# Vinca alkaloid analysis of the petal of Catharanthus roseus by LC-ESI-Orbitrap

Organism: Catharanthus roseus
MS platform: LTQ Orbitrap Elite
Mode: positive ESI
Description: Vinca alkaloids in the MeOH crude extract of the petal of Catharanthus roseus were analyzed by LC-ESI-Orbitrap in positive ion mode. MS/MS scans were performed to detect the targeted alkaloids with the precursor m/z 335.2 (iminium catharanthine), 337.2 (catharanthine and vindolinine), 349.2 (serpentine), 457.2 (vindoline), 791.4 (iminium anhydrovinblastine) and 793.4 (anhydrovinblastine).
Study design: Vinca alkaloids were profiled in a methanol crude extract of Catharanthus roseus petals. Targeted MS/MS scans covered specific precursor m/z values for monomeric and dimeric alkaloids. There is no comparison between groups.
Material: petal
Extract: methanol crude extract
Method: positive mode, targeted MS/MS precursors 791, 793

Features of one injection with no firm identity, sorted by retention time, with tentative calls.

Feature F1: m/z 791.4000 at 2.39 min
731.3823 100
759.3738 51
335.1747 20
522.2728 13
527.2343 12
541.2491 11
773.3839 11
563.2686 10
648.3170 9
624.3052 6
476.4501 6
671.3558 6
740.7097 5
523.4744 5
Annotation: Ion C46H55N4O8+, likely [M+H]+ of C46H54N4O8; structure open. This scan alone may not settle the call.
Assigned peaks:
  335.1747 C21H23N2O2+
  522.2728 C33H36N3O3+
  731.3823 C44H51N4O6+
  759.3738 C45H51N4O7+
  773.3839 C46H53N4O7+

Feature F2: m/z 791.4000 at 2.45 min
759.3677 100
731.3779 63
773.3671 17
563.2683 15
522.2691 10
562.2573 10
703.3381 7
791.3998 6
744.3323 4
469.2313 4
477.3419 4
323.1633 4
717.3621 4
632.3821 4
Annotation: Ion C46H55N4O8+, likely [M+H]+ of C46H54N4O8; structure open. This scan alone may not settle the call.
Assigned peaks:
  703.3381 C43H47N2O7+
  731.3779 C44H51N4O6+
  791.3998 C46H55N4O8+ (precursor)

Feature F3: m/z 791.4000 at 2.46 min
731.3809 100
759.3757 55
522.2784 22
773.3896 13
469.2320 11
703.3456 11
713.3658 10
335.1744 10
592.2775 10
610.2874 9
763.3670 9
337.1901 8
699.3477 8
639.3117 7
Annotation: Ion C46H55N4O8+, likely [M+H]+ of C46H54N4O8; structure open. This scan alone may not settle the call.
Assigned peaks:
  592.2775 C36H38N3O5+
  703.3456 C42H47N4O6+
  713.3658 C44H49N4O5+
  731.3809 C44H51N4O6+
  759.3757 C45H51N4O7+
  763.3670 C44H51N4O8+
  773.3896 C46H53N4O7+

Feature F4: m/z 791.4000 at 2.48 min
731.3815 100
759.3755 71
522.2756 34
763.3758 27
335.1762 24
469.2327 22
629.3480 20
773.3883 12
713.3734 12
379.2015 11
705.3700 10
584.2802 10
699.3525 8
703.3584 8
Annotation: Ion C46H55N4O8+, likely [M+H]+ of C46H54N4O8; structure open. This scan alone may not settle the call.
Assigned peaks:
  379.2015 C23H27N2O3+
  629.3480 C40H45N4O3+
  699.3525 C43H47N4O5+
  705.3700 C42H49N4O6+
  731.3815 C44H51N4O6+
  759.3755 C45H51N4O7+
  763.3758 C44H51N4O8+
  773.3883 C46H53N4O7+

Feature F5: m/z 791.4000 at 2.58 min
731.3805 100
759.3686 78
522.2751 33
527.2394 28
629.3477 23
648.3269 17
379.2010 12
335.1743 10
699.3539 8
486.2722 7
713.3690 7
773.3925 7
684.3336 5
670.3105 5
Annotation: Ion C46H55N4O8+, likely [M+H]+ of C46H54N4O8; structure open.
Assigned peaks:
  699.3539 C43H47N4O5+
  713.3690 C44H49N4O5+
  731.3805 C44H51N4O6+
  773.3925 C46H53N4O7+

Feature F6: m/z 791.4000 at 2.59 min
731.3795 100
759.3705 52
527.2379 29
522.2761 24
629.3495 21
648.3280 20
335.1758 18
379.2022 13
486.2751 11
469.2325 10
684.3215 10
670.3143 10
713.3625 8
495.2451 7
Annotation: Ion C46H55N4O8+, likely [M+H]+ of C46H54N4O8; structure open.
Assigned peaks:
  335.1758 C21H23N2O2+
  629.3495 C40H45N4O3+
  713.3625 C45H49N2O6+
  731.3795 C44H51N4O6+
  759.3705 C45H51N4O7+

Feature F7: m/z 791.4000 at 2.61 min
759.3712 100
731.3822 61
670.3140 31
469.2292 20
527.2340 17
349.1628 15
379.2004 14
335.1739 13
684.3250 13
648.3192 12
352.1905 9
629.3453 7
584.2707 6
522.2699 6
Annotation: Ion C46H55N4O8+, likely [M+H]+ of C46H54N4O8; structure open. This scan alone may not settle the call.
Assigned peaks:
  352.1905 C22H26NO3+
  648.3192 C43H42N3O3+
  684.3250 C39H46N3O8+
  731.3822 C44H51N4O6+
  759.3712 C45H51N4O7+

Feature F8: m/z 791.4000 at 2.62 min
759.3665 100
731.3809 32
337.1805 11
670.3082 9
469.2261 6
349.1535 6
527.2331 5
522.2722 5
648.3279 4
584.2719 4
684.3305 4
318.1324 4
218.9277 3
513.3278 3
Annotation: The ion is C46H55N4O8+. This scan alone may not settle the call.

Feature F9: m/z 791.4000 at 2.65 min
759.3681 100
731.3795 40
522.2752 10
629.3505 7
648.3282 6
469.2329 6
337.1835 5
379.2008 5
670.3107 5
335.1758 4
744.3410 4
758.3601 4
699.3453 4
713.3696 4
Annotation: The ion is C46H55N4O8+. This scan alone may not settle the call.

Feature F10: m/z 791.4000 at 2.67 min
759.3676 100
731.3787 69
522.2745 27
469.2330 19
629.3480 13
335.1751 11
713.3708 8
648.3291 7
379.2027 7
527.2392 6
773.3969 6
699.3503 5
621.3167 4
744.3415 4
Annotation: Ion C46H55N4O8+, likely [M+H]+ of C46H54N4O8; structure open. This scan alone may not settle the call.
Assigned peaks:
  335.1751 C21H23N2O2+
  629.3480 C40H45N4O3+
  699.3503 C43H47N4O5+
  713.3708 C44H49N4O5+
  731.3787 C44H51N4O6+
  773.3969 C46H53N4O7+

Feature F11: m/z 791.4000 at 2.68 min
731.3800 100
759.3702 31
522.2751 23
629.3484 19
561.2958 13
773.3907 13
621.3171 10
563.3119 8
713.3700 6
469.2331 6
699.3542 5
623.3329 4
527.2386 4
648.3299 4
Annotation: Ion C46H55N4O8+, likely [M+H]+ of C46H54N4O8; structure open. This scan alone may not settle the call.
Assigned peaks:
  629.3484 C40H45N4O3+
  699.3542 C43H47N4O5+
  713.3700 C44H49N4O5+
  731.3800 C44H51N4O6+
  759.3702 C45H51N4O7+
  773.3907 C46H53N4O7+

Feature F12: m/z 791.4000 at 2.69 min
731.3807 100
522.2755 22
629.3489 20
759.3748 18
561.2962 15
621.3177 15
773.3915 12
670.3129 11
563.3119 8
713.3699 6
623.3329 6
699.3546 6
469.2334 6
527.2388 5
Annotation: Ion C46H55N4O8+, likely [M+H]+ of C46H54N4O8; structure open. This scan alone may not settle the call.
Assigned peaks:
  629.3489 C40H45N4O3+
  699.3546 C43H47N4O5+
  713.3699 C44H49N4O5+
  731.3807 C44H51N4O6+
  759.3748 C45H51N4O7+
  773.3915 C46H53N4O7+

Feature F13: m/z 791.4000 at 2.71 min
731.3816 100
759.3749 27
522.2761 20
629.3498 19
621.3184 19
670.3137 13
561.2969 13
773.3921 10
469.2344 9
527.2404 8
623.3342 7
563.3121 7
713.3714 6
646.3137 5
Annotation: Ion C46H55N4O8+, likely [M+H]+ of C46H54N4O8; structure open. This scan alone may not settle the call.
Assigned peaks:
  629.3498 C40H45N4O3+
  713.3714 C44H49N4O5+
  731.3816 C44H51N4O6+
  759.3749 C45H51N4O7+
  773.3921 C46H53N4O7+

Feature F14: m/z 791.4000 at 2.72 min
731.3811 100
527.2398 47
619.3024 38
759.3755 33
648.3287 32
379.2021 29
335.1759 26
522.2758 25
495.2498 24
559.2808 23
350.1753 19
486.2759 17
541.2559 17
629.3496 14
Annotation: Ion C46H55N4O8+, likely [M+H]+ of C46H54N4O8; structure open.
Assigned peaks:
  335.1759 C21H23N2O2+
  350.1753 C22H24NO3+
  629.3496 C40H45N4O3+
  731.3811 C44H51N4O6+
  759.3755 C45H51N4O7+

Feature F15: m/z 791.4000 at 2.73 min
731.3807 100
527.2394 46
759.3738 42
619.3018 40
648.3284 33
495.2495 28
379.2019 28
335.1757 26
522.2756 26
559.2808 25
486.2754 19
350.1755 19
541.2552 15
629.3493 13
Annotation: Ion C46H55N4O8+, likely [M+H]+ of C46H54N4O8; structure open.
Assigned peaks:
  335.1757 C21H23N2O2+
  350.1755 C22H24NO3+
  629.3493 C40H45N4O3+
  731.3807 C44H51N4O6+
  759.3738 C45H51N4O7+
